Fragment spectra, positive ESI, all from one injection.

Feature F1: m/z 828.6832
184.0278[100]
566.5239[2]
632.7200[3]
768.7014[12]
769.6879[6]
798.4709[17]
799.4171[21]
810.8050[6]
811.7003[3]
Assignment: The ion is C48H95NO7P+. A better scan would help confirm this. Confidence 0.95. Retention 1452 s.
Fragment ions: m/z 184.0278 C8H9O3P+•

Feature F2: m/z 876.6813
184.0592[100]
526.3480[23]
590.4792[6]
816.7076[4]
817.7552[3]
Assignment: Likely the lipid PC O-44:6 (C52H94NO7P, [M+H]+). A better scan would help confirm this. Confidence 0.71. Retention 1427 s.
Fragment ions: m/z 184.0592 C8H10NO4+

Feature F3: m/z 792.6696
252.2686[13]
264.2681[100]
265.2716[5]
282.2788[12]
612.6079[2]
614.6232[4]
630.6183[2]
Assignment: Likely the lipid HexCer 42:2;O2 (C48H91NO8, [M+H-H2O]+). Confidence 0.82. Retention 1411 s.
Fragment ions: m/z 252.2686 C17H34N+; m/z 264.2681 C18H34N+; m/z 282.2788 C18H36NO+; m/z 614.6232 C42H80NO+ (loss of C6H10O6)

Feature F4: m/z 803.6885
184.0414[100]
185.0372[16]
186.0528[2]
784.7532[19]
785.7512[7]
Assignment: Tentative composition C46H94N2O6P+. What was isolated is the M+2 isotope of that ion. Retention 1426 s.

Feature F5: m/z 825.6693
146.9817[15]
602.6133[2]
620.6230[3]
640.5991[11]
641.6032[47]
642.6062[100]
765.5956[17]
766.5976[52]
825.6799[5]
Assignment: Tentatively the lipid SM 41:1;O2 (C46H93N2O6P, [M+Na]+). What was isolated is the M+2 isotope of that ion. Confidence 0.53. Retention 1431 s.

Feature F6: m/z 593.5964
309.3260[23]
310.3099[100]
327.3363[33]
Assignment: Likely CCCCCCCCCCCCCCCCCC(=O)NCCNC(=O)CCCCCCCCCCCCCCCCC or a close isomer (C38H76N2O2, [M+H]+). Class: Fatty Acyls. Confidence 0.75. Retention 1439 s.
Fragment ions: m/z 309.3260 C20H41N2+; m/z 310.3099 C20H40NO+; m/z 327.3363 C20H43N2O+
Chance of each structure for C38H76N2O2 [M+H]+: CCCCCCCCCCCCCCCCCC(=O)NCCNC(=O)CCCCCCCCCCCCCCCCC (0.75); not listed (0.25)

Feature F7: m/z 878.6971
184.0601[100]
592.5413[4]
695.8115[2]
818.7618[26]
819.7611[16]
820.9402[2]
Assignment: Likely the lipid PC O-44:5 (C52H96NO7P, [M+H]+). A better scan would help confirm this. Confidence 0.71. Retention 1442 s.
Fragment ions: m/z 184.0601 C8H10NO4+

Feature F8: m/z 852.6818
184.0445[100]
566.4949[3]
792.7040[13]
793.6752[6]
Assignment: Tentative composition C50H95NO7P+. A better scan would help confirm this. Retention 1439 s.

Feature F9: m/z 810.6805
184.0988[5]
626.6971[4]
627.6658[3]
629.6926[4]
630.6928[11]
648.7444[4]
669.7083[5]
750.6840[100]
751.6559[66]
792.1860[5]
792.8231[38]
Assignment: Tentative composition C48H92NO8+. A better scan would help confirm this. Retention 1414 s.

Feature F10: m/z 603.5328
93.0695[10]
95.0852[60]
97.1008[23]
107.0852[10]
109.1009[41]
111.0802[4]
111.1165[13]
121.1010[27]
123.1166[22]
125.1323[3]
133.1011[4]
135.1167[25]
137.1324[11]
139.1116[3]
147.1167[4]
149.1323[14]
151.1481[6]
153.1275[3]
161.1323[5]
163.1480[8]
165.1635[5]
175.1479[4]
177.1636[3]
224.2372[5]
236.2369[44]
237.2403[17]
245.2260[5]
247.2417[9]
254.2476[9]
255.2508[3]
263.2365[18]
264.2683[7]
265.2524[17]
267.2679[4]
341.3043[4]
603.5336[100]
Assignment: Ion C39H71O4+, likely [M+H-H2O]+ of C39H72O5; structure open. Confidence 0.87. Retention 1413 s.
Fragment ions: m/z 93.0695 C7H9+; m/z 95.0852 C7H11+; m/z 97.1008 C7H13+; m/z 107.0852 C8H11+; m/z 109.1009 C8H13+; m/z 111.0802 C7H11O+; m/z 111.1165 C8H15+; m/z 121.1010 C9H13+; m/z 123.1166 C9H15+; m/z 125.1323 C9H17+; m/z 133.1011 C10H13+; m/z 135.1167 C10H15+; m/z 137.1324 C10H17+; m/z 139.1116 C9H15O+; m/z 147.1167 C11H15+; m/z 149.1323 C11H17+; m/z 151.1481 C11H19+; m/z 153.1275 C10H17O+; m/z 161.1323 C12H17+; m/z 163.1480 C12H19+; m/z 165.1635 C12H21+; m/z 175.1479 C13H19+; m/z 177.1636 C13H21+; m/z 245.2260 C18H29+; m/z 247.2417 C18H31+; m/z 263.2365 C18H31O+; m/z 265.2524 C18H33O+; m/z 267.2679 C18H35O+; m/z 341.3043 C21H41O3+; m/z 603.5336 precursor

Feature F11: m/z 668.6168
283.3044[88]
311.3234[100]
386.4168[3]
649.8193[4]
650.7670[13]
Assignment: Tentative composition C41H82NO5+. Some main peaks are unassigned, so the spectrum may be mixed. Retention 1432 s.

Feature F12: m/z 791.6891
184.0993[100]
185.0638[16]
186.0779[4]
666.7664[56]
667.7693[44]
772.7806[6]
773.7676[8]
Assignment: Tentative composition C45H94N2O6P+. What was isolated is the M+2 isotope of that ion. Retention 1422 s.

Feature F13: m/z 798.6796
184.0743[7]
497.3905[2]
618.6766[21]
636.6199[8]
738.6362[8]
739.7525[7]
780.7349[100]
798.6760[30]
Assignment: The ion is C47H92NO8+. A better scan would help confirm this. Retention 1445 s.

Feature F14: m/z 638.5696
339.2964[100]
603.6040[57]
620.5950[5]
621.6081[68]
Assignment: Tentative composition C39H76NO5+. A better scan would help confirm this. Some main peaks are unassigned, so the spectrum may be mixed. Retention 1404 s.

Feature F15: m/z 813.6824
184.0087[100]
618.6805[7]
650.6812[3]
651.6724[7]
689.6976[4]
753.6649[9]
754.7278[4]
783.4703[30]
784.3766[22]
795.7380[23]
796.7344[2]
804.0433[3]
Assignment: Tentative composition C47H94N2O6P+. A better scan would help confirm this. Retention 1431 s.

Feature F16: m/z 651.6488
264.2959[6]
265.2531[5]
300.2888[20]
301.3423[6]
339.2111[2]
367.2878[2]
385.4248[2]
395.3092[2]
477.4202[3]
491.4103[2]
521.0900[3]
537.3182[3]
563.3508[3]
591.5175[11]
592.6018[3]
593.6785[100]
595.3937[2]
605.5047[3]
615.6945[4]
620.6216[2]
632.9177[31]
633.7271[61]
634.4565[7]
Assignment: Reads as inorganic or metal-containing ion. A better scan would help confirm this. Confidence 0.78. Retention 1441 s.

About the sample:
Sample origin: Homo sapiens
Mass spectrometer: LTQ Velos ETD
Method: LC-MS/MS lipidomics positive mode
Clinical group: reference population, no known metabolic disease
Material: blood plasma
Project: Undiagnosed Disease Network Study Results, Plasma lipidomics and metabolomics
